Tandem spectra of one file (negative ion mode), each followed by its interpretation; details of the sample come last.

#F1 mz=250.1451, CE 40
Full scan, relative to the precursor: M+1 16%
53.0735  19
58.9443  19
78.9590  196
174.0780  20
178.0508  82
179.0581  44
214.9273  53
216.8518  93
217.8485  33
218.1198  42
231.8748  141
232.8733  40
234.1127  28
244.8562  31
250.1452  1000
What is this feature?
Neutral losses: CH4O to 218.1198. RT = 18.2 min

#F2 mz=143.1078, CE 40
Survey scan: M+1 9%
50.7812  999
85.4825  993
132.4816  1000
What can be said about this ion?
Best ion formula, uncertain: C8H15O2-. A better scan would help confirm this. Some main peaks are unassigned, so the spectrum may be mixed. RT = 18.2 min

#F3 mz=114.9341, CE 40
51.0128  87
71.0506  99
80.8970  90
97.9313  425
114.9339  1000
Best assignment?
Likely inorganic or metal-containing ion. Estimated probability 0.65. The spectrum may be mixed. RT = 18.2 min

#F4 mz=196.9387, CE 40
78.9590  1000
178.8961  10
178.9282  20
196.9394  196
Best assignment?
Likely inorganic or metal-containing ion. Estimated probability 0.80. RT = 18.3 min

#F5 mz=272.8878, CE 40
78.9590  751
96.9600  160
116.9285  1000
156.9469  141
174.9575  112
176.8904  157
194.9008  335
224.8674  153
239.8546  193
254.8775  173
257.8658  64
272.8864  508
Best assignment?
Likely inorganic or metal-containing ion. Estimated probability 0.80. RT = 18.4 min

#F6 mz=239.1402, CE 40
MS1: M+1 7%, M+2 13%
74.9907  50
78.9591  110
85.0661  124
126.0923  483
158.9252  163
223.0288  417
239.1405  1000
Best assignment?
Best ion formula, uncertain: C12H19N2O3-. RT = 18.4 min

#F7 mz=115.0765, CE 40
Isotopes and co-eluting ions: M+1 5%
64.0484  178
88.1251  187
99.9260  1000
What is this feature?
Ion formula C6H11O2-; adduct and structure open. Some main peaks are unassigned, so the spectrum may be mixed. RT = 18.4 min

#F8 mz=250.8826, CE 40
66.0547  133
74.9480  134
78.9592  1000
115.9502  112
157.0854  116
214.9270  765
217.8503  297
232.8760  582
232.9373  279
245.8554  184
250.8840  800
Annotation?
Likely inorganic or metal-containing ion. Estimated probability 0.80. RT = 18.5 min

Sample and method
Instrument: Thermo Q Exactive HF-X Orbitrap
Preparation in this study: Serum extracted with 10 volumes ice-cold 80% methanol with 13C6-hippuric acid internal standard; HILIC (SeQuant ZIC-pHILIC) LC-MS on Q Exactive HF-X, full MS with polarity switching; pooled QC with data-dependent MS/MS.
Method: negative ion data-dependent MS/MS
Run type: pooled QC
Sample: material: Blood (serum); chromatography: HILIC; SeQuant ZIC- pHILIC (150 x 2.1mm,5um)
Project: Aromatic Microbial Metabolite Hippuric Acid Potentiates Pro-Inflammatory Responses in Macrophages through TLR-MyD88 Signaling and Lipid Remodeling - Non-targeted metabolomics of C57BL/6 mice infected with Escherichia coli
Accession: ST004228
